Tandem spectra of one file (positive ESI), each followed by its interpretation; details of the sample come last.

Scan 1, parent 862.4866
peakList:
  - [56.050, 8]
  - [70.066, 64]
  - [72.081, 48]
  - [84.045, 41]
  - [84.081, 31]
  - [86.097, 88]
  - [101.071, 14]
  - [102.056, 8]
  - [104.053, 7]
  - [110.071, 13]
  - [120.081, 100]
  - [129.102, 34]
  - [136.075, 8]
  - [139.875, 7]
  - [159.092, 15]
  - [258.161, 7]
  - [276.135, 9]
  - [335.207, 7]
Fragments with one fitting formula: 159.092 C10H11N2+, 129.102 C6H13N2O+, 120.081 C8H10N+, 110.071 C5H8N3+, 102.056 C4H8NO2+, 101.071 C4H9N2O+, 86.097 C5H12N+, 84.081 C5H10N+, 84.045 C4H6NO+, 72.081 C4H10N+, 70.066 C4H8N+, 56.050 C3H6N+. No formula scored well. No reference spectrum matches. Eluted at 4.1 min.

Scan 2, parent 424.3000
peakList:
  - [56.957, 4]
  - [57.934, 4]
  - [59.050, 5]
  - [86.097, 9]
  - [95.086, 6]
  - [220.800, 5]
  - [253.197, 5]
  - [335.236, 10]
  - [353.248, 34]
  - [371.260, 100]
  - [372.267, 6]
Fragments with one fitting formula: 95.086 C7H11+, 86.097 C5H12N+. No formula scored well. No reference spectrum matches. Eluted at 4.1 min.

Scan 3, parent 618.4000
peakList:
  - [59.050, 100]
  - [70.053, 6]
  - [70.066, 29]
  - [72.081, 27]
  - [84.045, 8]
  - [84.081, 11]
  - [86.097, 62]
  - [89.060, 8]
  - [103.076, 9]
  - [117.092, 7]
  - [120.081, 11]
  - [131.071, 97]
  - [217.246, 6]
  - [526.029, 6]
Tentative formulas, best first: C35H56NO8+, score 0.83. Under C35H56NO8+: main product ions: 131.071 C6H11O3+, 120.081 C8H10N+, 117.092 C6H13O2+, 103.076 C5H11O2+, 86.097 C5H12N+, 84.081 C5H10N+, 84.045 C4H6NO+, 72.081 C4H10N+, 70.066 C4H8N+, 59.050 C3H7O+. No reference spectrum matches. Eluted at 4.2 min.

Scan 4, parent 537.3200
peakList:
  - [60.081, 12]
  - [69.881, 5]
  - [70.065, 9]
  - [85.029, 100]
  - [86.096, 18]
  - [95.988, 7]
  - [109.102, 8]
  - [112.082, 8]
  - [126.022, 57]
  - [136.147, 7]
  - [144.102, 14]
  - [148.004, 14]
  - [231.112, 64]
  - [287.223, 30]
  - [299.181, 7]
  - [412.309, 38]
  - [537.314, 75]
Fragments with one fitting formula: 109.102 C8H13+, 86.096 C5H12N+, 85.029 C4H5O2+, 70.065 C4H8N+, 60.081 C3H10N+. No formula scored well. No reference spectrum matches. Eluted at 4.2 min.

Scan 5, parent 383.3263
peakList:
  - [72.081, 100, "C4H10N+"]
  - [81.070, 6, "C6H9+"]
  - [88.946, 5]
  - [89.107, 60, "C4H13N2+"]
  - [91.055, 5, "C7H7+"]
  - [95.041, 5]
  - [95.086, 6, "C7H11+"]
  - [98.060, 8, "C5H8NO+"]
  - [121.101, 6, "C9H13+"]
  - [133.102, 5, "C10H13+"]
  - [161.134, 7]
  - [231.211, 5]
  - [249.221, 11, "C17H29O+"]
  - [330.280, 7, "C22H36NO+ (2 H2O + NH3 lost)"]
  - [348.292, 11]
  - [365.274, 6]
  - [365.317, 43, "C22H41N2O2+ (H2O lost)"]
  - [383.327, 17, "precursor"]
Tentatively the lipid FA 18:2;O2 amide of putrescine (C22H42N2O3, [M+H]+). Confidence 0.65. Eluted at 4.3 min.

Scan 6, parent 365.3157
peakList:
  - [67.055, 13, "C5H7+"]
  - [69.070, 6, "C5H9+"]
  - [70.066, 32, "C4H8N+"]
  - [72.081, 100, "C4H10N+"]
  - [73.065, 7, "C4H9O+"]
  - [81.070, 16, "C6H9+"]
  - [91.054, 7, "C7H7+"]
  - [93.070, 7, "C7H9+"]
  - [95.086, 15, "C7H11+"]
  - [98.060, 8, "C5H8NO+"]
  - [109.101, 4]
  - [119.085, 4]
  - [121.101, 9, "C9H13+"]
  - [133.101, 6, "C10H13+"]
  - [138.055, 7, "C7H8NO2+"]
  - [348.290, 79, "C22H38NO2+ (NH3 lost)"]
  - [349.293, 9]
  - [365.316, 98, "precursor"]
Tentatively the lipid FA 18:3;O amide of putrescine (C22H40N2O2, [M+H]+). Confidence 0.85. Eluted at 4.5 min.

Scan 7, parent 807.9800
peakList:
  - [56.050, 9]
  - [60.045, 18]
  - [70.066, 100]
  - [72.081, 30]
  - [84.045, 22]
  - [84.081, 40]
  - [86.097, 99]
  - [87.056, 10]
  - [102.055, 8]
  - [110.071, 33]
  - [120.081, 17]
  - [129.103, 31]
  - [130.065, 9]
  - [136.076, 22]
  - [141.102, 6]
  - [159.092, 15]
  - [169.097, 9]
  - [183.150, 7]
Fragments with one fitting formula: 169.097 C8H13N2O2+, 159.092 C10H11N2+, 141.102 C7H13N2O+, 136.076 C8H10NO+, 130.065 C9H8N+, 129.103 C6H13N2O+, 120.081 C8H10N+, 110.071 C5H8N3+, 102.055 C4H8NO2+, 87.056 C3H7N2O+, 86.097 C5H12N+, 84.081 C5H10N+, 84.045 C4H6NO+, 72.081 C4H10N+, 70.066 C4H8N+, 60.045 C2H6NO+, 56.050 C3H6N+. No formula scored well. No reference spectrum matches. Eluted at 4.7 min.

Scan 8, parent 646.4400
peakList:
  - [59.050, 100, "C3H7O+"]
  - [70.066, 7]
  - [72.043, 4]
  - [72.081, 8]
  - [84.081, 8]
  - [86.097, 34]
  - [103.076, 6, "C5H11O2+"]
  - [106.938, 4]
  - [110.072, 8]
  - [117.091, 19, "C6H13O2+"]
  - [120.081, 4]
  - [131.070, 90, "C6H11O3+"]
  - [175.133, 7, "C9H19O3+"]
  - [193.864, 4]
  - [470.798, 4]
Tentative composition C30H64NO13+. A better scan would help confirm this. Confidence 0.69. Eluted at 4.7 min.

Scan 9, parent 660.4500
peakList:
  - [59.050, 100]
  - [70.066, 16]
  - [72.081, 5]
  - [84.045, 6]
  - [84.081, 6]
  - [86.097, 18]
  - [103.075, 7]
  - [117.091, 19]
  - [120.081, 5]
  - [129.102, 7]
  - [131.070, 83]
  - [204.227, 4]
Fragments with one fitting formula: 131.070 C6H11O3+, 129.102 C6H13N2O+, 120.081 C8H10N+, 117.091 C6H13O2+, 103.075 C5H11O2+, 86.097 C5H12N+, 84.081 C5H10N+, 84.045 C4H6NO+, 70.066 C4H8N+, 59.050 C3H7O+. Tentative formulas, best first: C35H66NO8S+, score 0.34. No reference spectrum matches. Eluted at 4.9 min.

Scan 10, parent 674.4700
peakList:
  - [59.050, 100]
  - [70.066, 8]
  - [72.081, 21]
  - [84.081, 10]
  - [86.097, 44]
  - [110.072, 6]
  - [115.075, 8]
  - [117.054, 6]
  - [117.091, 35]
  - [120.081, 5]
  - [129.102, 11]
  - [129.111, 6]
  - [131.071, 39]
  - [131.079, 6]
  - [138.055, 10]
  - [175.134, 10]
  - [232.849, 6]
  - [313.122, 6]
Fragments with one fitting formula: 138.055 C7H8NO2+, 131.071 C6H11O3+, 129.102 C6H13N2O+, 120.081 C8H10N+, 117.091 C6H13O2+, 117.054 C5H9O3+, 110.072 C5H8N3+, 86.097 C5H12N+, 84.081 C5H10N+, 72.081 C4H10N+, 70.066 C4H8N+, 59.050 C3H7O+. No formula scored well. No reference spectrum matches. Eluted at 5.3 min.

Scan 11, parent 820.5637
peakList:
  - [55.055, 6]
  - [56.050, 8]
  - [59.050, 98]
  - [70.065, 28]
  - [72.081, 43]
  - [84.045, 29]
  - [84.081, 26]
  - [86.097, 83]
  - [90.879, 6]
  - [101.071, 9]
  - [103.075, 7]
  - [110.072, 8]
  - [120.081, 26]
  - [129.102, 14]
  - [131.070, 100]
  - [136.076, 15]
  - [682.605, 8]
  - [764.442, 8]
Fragments with one fitting formula: 136.076 C8H10NO+, 131.070 C6H11O3+, 129.102 C6H13N2O+, 120.081 C8H10N+, 101.071 C4H9N2O+, 86.097 C5H12N+, 84.081 C5H10N+, 84.045 C4H6NO+, 72.081 C4H10N+, 70.065 C4H8N+, 59.050 C3H7O+, 56.050 C3H6N+, 55.055 C4H7+. No formula scored well. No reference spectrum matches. Eluted at 5.5 min.

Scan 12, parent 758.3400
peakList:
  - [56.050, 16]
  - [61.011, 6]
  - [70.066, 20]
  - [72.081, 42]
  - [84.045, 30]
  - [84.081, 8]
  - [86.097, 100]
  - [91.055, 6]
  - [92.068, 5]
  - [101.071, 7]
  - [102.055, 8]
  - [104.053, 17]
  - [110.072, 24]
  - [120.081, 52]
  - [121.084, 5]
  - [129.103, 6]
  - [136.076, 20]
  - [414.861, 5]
Fragments with one fitting formula: 136.076 C8H10NO+, 129.103 C6H13N2O+, 120.081 C8H10N+, 110.072 C5H8N3+, 102.055 C4H8NO2+, 101.071 C4H9N2O+, 91.055 C7H7+, 86.097 C5H12N+, 84.081 C5H10N+, 84.045 C4H6NO+, 72.081 C4H10N+, 70.066 C4H8N+, 56.050 C3H6N+. Tentative formulas, best first: C41H52N5O5S2+, score 0.22. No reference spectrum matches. Eluted at 5.5 min.

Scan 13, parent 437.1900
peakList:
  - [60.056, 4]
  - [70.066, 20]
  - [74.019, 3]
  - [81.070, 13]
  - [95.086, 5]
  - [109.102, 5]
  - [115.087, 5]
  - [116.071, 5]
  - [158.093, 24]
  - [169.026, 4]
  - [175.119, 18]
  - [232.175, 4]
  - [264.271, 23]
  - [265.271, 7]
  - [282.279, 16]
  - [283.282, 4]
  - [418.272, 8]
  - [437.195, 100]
Fragments with one fitting formula: 116.071 C5H10NO2+, 115.087 C5H11N2O+, 109.102 C8H13+, 95.086 C7H11+, 81.070 C6H9+, 70.066 C4H8N+. No formula scored well. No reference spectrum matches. Eluted at 5.8 min.

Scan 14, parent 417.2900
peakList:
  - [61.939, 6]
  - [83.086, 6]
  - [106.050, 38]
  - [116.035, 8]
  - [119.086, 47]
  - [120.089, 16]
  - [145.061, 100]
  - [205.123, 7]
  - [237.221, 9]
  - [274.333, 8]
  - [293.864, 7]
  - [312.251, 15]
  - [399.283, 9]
Fragments with one fitting formula: 145.061 C5H9N2O3+, 119.086 C9H11+, 116.035 C4H6NO3+, 106.050 C3H8NO3+, 83.086 C6H11+. No formula scored well. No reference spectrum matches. Eluted at 5.9 min.

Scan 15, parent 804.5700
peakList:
  - [57.034, 4]
  - [59.050, 100, "C3H7O+"]
  - [72.081, 5]
  - [86.096, 13]
  - [103.076, 12, "C5H11O2+"]
  - [117.091, 17, "C6H13O2+"]
  - [129.102, 3]
  - [131.070, 78, "C6H11O3+"]
  - [175.133, 3]
  - [447.845, 3]
Tentative composition C39H82NO15+. Confidence 0.69. Eluted at 6.0 min.
Candidates for C39H78O15 [M+NH4]+, with the chance of each: 0.11 CC(O)COC(C)COC(C)COC(C)COC(C)COC(C)COC(C)COC(C)COC(C)COC(C)COC(C)COC(C)COC(C)C(=O)O (in silico) | 0.06 CC(O)COC(C)COC(C)COC(C)COC(C)COC(C)COC(C)COC(C)COC(C)COC(C)COC(C)COC(C)COCCC(=O)O | 0.83 none of these

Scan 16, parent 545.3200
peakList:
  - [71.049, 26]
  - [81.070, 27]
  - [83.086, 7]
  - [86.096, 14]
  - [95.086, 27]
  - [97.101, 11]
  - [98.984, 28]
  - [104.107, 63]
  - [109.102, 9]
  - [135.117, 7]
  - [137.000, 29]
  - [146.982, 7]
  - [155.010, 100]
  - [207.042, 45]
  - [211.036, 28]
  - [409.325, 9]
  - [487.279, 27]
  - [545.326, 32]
Fragments with one fitting formula: 135.117 C10H15+, 109.102 C8H13+, 104.107 C5H14NO+, 97.101 C7H13+, 95.086 C7H11+, 86.096 C5H12N+, 83.086 C6H11+, 81.070 C6H9+, 71.049 C4H7O+. Tentative formulas, best first: C28H46N2NaO7+, score 0.37. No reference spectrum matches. Eluted at 7.3 min.

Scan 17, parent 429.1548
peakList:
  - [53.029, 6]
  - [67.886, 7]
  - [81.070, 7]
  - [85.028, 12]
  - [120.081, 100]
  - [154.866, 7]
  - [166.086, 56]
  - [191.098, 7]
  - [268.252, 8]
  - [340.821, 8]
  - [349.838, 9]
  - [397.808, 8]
Fragments with one fitting formula: 120.081 C8H10N+, 85.028 C4H5O2+, 81.070 C6H9+. No formula scored well. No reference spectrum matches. Eluted at 7.6 min.

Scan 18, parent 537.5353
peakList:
  - [59.050, 5, "C3H7O+"]
  - [59.053, 4]
  - [123.978, 4]
  - [211.993, 5]
  - [213.763, 5]
  - [281.295, 22, "C18H37N2+"]
  - [282.279, 100, "C18H36NO+"]
  - [283.283, 6]
  - [299.306, 28, "C18H39N2O+"]
  - [424.335, 5]
[M+H]+ of C34H68N2O2; a weak lead is N-[2-(hexadecanoylamino)ethyl]hexadecanamide, CCCCCCCCCCCCCCCC(=O)NCCNC(=O)CCCCCCCCCCCCCCC or something close to it. Class: Fatty Acyls. Confidence 0.50. Eluted at 8.1 min.
Candidates for C34H68N2O2 [M+H]+, with the chance of each: 0.39 N-[2-(hexadecanoylamino)ethyl]hexadecanamide, CCCCCCCCCCCCCCCC(=O)NCCNC(=O)CCCCCCCCCCCCCCC | 0.61 none of these

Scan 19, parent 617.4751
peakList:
  - [57.979, 4]
  - [59.050, 19, "C3H7O+"]
  - [66.023, 4]
  - [309.993, 6]
  - [319.224, 100, "C18H32NaO3+"]
  - [321.240, 55, "C18H34NaO3+"]
  - [457.555, 5]
  - [558.390, 6]
  - [572.942, 6]
  - [617.476, 20, "precursor"]
Ion C36H66NaO6+, likely [M+Na]+ of C36H66O6; structure open. Confidence 0.74. Eluted at 8.2 min.

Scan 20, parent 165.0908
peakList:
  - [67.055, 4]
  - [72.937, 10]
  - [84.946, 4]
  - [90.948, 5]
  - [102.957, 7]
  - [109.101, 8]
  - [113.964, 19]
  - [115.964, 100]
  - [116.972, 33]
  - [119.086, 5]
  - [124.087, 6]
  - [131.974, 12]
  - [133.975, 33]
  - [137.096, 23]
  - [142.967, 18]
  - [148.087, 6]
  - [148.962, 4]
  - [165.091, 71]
Tentative composition C10H13O2+. Much of the strong signal is not assigned to this ion. Eluted at 8.5 min.

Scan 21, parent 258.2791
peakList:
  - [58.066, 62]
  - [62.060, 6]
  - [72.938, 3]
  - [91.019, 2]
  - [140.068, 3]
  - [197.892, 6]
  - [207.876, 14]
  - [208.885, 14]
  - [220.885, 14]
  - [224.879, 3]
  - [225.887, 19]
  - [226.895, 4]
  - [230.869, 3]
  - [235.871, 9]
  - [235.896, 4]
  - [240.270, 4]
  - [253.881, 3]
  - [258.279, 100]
Tentative composition C16H36NO+. Eluted at 11.9 min.

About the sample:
Organism or sample type: Mus musculus
Acquired on: Q Exactive
Extract: methanol-water (1:1)
Material: caecum
Method: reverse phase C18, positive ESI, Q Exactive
Study: ABX 3D Mouse Plates 1-16
